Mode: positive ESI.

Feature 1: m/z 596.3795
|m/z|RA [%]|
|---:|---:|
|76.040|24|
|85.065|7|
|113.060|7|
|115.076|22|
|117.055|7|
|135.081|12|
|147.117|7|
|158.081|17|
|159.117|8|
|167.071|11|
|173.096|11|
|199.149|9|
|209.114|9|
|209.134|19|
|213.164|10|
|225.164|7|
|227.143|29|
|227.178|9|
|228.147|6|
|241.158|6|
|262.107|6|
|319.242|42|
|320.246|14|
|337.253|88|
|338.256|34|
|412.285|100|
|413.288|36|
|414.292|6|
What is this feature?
Low-mass fragments fit 159.117 C12H15+, 147.117 C11H15+, 135.081 C9H11O+, 117.055 C5H9O3+, 115.076 C6H11O2+, 113.060 C6H9O2+, 85.065 C5H9O+, 76.040 C2H6NO2+. No formula scored well. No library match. Retention time: 7.7 min.

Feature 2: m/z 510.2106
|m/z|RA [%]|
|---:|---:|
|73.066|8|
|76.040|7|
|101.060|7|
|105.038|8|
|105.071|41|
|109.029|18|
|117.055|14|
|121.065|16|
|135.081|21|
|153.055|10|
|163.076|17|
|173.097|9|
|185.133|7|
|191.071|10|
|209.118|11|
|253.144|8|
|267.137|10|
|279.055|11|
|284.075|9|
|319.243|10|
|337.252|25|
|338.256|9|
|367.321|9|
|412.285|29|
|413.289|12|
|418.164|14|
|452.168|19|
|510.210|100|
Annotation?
Low-mass fragments fit 135.081 C9H11O+, 121.065 C8H9O+, 117.055 C5H9O3+, 109.029 C6H5O2+, 105.071 C8H9+, 101.060 C5H9O2+. No formula scored well. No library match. Retention time: 7.8 min.

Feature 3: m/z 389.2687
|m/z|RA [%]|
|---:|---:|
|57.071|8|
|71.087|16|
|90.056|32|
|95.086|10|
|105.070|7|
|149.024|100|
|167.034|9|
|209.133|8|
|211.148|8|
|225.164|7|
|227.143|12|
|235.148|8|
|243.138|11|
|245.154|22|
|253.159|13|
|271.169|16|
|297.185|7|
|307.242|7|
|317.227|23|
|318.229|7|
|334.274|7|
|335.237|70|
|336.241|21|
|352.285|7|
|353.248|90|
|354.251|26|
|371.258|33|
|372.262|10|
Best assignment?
Tentatively 3-alpha-7-beta-12-keto, CC(CCC(=O)O)C1CCC2C3C(O)CC4CC(O)CCC4(C)C3CC(=O)C12C or a related isomer (C24H38O5, [M+H-H2O]+). Class: Steroids and steroid derivatives. Retention time: 8.1 min.
Chance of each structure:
  9(11),(5beta)-Cholenic acid-3alpha-ol-12-one, CC(CCC(=O)O)C1CCC2C3CCC4CC(O)CCC4(C)C3=CC(=O)C12C as [M+H]+ (0.12)
  3-alpha-7-beta-12-keto, CC(CCC(=O)O)C1CCC2C3C(O)CC4CC(O)CCC4(C)C3CC(=O)C12C as [M+H-H2O]+ (0.08)
  3alpha-Hydroxy-15-oxo-5beta-chol-8-en-24-oic Acid, CC(CCC(=O)O)C1CC(=O)C2C3=C(CCC21C)C1(C)CCC(O)CC1CC3 as [M+H]+ (0.04)
  other (0.76)
Peak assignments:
  m/z 57.071 C4H9+
  m/z 71.087 C5H11+
  m/z 95.086 C7H11+
  m/z 105.070 C8H9+
  m/z 149.024 C8H5O3+
  m/z 167.034 C8H7O4+
  m/z 209.133 C16H17+
  m/z 211.148 C16H19+
  m/z 225.164 C17H21+
  m/z 227.143 C16H19O+
  m/z 243.138 C16H19O2+
  m/z 245.154 C16H21O2+
  m/z 271.169 C18H23O2+
  m/z 307.242 C23H31+ (CH6O4 lost)
  m/z 317.227 C24H29+ (H8O4 lost)
  m/z 335.237 C24H31O+ (3 H2O lost)
  m/z 353.248 C24H33O2+ (2 H2O lost)
  m/z 371.258 C24H35O3+ (H2O lost)

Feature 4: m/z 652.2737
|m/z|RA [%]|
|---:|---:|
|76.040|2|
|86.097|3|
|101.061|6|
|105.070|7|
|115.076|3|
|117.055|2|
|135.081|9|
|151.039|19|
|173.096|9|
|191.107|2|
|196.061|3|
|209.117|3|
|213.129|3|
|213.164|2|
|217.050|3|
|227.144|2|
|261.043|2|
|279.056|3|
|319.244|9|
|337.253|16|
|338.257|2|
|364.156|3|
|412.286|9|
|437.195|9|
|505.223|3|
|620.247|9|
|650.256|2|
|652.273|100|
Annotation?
Low-mass fragments fit 135.081 C9H11O+, 117.055 C5H9O3+, 115.076 C6H11O2+, 105.070 C8H9+, 101.061 C5H9O2+, 86.097 C5H12N+, 76.040 C2H6NO2+. Formula candidates: C33H43NNaO11+ (100% of fragment height). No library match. Retention time: 7.8 min.

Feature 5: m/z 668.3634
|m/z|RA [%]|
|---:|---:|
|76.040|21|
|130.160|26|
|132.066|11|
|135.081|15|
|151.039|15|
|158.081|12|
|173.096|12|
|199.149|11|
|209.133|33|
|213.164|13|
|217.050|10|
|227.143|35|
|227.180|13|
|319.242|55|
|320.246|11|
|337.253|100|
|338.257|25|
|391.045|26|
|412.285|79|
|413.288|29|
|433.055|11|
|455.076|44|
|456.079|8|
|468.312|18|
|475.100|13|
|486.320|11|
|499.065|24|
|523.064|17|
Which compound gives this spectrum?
Ion formula probably C34H54NO12+. Class: Steroids and steroid derivatives. Retention time: 8.1 min.
Peak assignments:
  m/z 76.040 C2H6NO2+
  m/z 130.160 C8H20N+
  m/z 132.066 C5H10NO3+
  m/z 135.081 C9H11O+
  m/z 151.039 C8H7O3+
  m/z 158.081 C7H12NO3+
  m/z 173.096 C12H13O+
  m/z 199.149 C15H19+
  m/z 209.133 C16H17+
  m/z 213.164 C16H21+
  m/z 217.050 C12H9O4+
  m/z 227.143 C16H19O+
  m/z 227.180 C17H23+
  m/z 319.242 C24H31+
  m/z 337.253 C24H33O+
  m/z 412.285 C26H38NO3+
  m/z 468.312 C29H42NO4+
  m/z 486.320 C26H46O8+•

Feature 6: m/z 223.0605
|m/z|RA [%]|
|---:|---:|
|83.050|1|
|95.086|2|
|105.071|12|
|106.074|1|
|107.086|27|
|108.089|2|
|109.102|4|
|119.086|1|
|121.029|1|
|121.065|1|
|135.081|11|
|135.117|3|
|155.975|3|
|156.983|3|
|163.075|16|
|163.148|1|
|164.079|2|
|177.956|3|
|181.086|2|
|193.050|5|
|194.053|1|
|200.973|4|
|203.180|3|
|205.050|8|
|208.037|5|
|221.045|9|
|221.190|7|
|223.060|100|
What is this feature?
Ion formula probably C11H11O5+. Retention time: 7.9 min.
Peak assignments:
  m/z 105.071 C8H9+
  m/z 107.086 C8H11+
  m/z 121.029 C7H5O2+
  m/z 121.065 C8H9O+
  m/z 135.081 C9H11O+ (C2O4 lost)
  m/z 193.050 C10H9O4+ (CH2O lost)
  m/z 205.050 C11H9O4+ (H2O lost)
  m/z 208.037 C10H8O5+•
  m/z 223.060 precursor

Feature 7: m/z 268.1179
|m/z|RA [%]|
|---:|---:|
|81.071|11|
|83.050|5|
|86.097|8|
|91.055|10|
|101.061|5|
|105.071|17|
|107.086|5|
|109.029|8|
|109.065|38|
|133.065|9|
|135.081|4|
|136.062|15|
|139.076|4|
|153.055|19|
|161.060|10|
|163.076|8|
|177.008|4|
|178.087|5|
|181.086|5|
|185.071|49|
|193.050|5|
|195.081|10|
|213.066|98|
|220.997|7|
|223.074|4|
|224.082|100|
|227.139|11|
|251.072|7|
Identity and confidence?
Ion formula probably C13H18NO5+. This scan alone may not settle the call. Some main peaks are unassigned, so the spectrum may be mixed. Retention time: 7.6 min.

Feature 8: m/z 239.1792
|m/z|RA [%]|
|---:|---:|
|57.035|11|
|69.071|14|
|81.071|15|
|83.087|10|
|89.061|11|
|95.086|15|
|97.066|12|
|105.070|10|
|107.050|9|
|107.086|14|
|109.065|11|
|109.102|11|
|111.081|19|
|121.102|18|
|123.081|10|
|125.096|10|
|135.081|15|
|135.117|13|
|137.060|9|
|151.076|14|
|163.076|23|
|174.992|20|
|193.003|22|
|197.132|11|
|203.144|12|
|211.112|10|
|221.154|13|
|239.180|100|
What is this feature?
Ion formula C18H23+; adduct and structure open. Possibly formed in the source. Retention time: 7.9 min.

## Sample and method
Source: Fusarium fujikuroi
Mass spectrometer: Q Exactive
Study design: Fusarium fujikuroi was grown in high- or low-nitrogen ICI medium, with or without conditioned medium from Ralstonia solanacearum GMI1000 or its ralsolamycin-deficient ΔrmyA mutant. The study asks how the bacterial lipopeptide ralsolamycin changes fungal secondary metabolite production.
Material: culture extract
Medium: low-nitrogen ICI medium (6 mM NH4NO3)
Treatment: unconditioned medium control
Data set: Fusarium
